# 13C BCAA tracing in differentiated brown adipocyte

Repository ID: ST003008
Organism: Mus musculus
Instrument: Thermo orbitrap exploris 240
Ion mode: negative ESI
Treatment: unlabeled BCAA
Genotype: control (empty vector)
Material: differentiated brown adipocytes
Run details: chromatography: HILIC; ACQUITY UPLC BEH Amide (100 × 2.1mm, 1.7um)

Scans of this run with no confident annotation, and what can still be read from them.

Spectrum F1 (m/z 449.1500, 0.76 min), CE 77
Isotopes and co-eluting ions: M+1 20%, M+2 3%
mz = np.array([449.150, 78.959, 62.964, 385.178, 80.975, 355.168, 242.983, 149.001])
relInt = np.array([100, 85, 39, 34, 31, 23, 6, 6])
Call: Ion C19H31O8P2-, likely [M-H]- of C19H32O8P2; structure open.

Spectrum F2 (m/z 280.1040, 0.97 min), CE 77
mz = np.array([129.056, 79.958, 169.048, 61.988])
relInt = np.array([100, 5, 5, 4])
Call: Low-mass fragments fit 129.056 C6H9O3-. Candidate ion formulas, none certain: C10H18NO8-, score 0.65; C11H22NO3S2-, score 0.34. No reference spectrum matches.

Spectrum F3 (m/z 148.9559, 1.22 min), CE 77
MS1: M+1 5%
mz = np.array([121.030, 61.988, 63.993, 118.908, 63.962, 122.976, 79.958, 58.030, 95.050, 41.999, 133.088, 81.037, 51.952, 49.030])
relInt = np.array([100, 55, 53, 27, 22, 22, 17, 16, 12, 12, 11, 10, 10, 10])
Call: Formula: undetermined. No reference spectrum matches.
